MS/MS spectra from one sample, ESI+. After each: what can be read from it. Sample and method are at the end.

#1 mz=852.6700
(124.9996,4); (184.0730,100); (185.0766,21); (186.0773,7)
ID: Tentatively the lipid PC O-42:5 (C50H92NO7P, [M+H]+). What was isolated is the M+2 isotope of that ion. RT 1371 s.

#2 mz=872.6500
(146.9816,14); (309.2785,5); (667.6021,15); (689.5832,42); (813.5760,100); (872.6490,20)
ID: Likely formula C50H92NO7P ([M+Na]+, ion C50H92NNaO7P+). Class: Glycerophospholipids. RT 1372 s.
Annotated peaks: 146.9816 = C2H5NaO4P+ | 309.2785 = C20H37O2+ | 667.6021 = C45H79O3+ | 813.5760 = C47H83NaO7P+ | 872.6490 = C50H92NNaO7P+ (precursor)

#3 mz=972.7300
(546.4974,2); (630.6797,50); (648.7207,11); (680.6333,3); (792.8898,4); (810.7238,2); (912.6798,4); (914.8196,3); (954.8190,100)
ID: The ion is C54H102NO13+. This scan alone may not settle the call. Some main peaks are unassigned, so the spectrum may be mixed. RT 1377 s.

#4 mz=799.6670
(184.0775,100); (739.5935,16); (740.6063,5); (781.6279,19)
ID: Tentative composition C46H92N2O6P+. This scan alone may not settle the call. RT 1379 s.

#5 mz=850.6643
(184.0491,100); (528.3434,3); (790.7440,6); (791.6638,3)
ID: Tentative composition C50H93NO7P+. RT 1386 s.

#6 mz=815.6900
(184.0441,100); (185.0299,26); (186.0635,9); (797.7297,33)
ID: Tentatively the lipid SM 42:2;O2 (C47H93N2O6P, [M+H]+). What was isolated is the M+2 isotope of that ion. RT 1392 s.

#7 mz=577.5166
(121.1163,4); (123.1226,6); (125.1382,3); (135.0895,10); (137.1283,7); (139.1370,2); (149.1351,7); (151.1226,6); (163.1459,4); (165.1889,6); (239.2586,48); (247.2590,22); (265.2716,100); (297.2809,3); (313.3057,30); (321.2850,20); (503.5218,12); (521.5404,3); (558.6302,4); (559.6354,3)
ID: The ion is C37H69O4+. This scan alone may not settle the call. RT 1392 s.

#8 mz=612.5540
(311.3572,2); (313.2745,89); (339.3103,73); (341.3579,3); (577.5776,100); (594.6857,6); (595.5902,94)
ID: The ion is C37H74NO5+. RT 1394 s.

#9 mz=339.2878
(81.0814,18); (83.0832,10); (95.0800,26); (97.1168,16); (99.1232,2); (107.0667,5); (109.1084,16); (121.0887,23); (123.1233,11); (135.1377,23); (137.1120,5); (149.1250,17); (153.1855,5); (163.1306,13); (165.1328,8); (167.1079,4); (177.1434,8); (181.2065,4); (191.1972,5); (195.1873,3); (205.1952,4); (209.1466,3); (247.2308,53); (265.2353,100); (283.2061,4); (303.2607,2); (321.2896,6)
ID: The ion is C21H39O3+. This scan alone may not settle the call. Some main peaks are unassigned, so the spectrum may be mixed. RT 1395 s.

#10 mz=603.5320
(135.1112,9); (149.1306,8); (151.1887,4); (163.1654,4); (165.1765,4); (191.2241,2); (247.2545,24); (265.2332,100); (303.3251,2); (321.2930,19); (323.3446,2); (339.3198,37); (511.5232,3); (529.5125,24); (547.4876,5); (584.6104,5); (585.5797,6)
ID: Tentative composition C39H71O4+. Some main peaks are unassigned, so the spectrum may be mixed. RT 1397 s.

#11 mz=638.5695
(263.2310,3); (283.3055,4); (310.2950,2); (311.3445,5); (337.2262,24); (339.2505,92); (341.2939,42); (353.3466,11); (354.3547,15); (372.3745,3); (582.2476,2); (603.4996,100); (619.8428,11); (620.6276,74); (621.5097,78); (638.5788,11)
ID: The ion is C39H76NO5+. This scan alone may not settle the call. Some main peaks are unassigned, so the spectrum may be mixed. RT 1405 s.

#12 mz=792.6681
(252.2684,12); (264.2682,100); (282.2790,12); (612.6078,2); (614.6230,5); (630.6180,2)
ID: Probably HexCer 42:2;O2, C48H91NO8, as [M+H-H2O]+. RT 1405 s.
Annotated peaks: 252.2684 = C17H34N+ | 264.2682 = C18H34N+ | 282.2790 = C18H36NO+ | 614.6230 = C42H80NO+

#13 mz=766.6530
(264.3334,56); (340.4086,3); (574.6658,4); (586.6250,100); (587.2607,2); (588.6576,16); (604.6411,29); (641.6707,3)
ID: Tentatively the lipid HexCer 40:1;O2 (C46H89NO8, [M+H-H2O]+). RT 1408 s.
Annotated peaks: 586.6250 = C41H80N+

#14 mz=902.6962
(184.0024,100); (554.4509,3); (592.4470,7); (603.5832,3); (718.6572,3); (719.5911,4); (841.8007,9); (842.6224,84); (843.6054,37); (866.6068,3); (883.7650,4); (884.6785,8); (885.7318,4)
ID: Tentative composition C54H97NO7P+. This scan alone may not settle the call. RT 1412 s.

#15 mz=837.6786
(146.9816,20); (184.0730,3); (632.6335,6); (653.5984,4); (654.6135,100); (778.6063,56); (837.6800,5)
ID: Probably SM 42:1;O2, C47H95N2O6P, as [M+Na]+. RT 1412 s.
Annotated peaks: 146.9816 = C2H5NaO4P+ | 632.6335 = C42H82NO2+ | 654.6135 = C42H81NNaO2+ | 778.6063 = C44H86NNaO6P+ | 837.6800 = C47H95N2NaO6P+ (precursor)

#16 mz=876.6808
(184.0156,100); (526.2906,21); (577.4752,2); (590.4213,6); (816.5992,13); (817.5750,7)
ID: Probably PC O-44:6, C52H94NO7P, as [M+H]+. This scan alone may not settle the call. RT 1418 s.
Annotated peaks: 184.0156 = C7H7NO3P+ | 526.2906 = C27H45NO7P+ | 816.5992 = C49H85O7P+•

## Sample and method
Acquired on: LTQ Velos ETD
Preparation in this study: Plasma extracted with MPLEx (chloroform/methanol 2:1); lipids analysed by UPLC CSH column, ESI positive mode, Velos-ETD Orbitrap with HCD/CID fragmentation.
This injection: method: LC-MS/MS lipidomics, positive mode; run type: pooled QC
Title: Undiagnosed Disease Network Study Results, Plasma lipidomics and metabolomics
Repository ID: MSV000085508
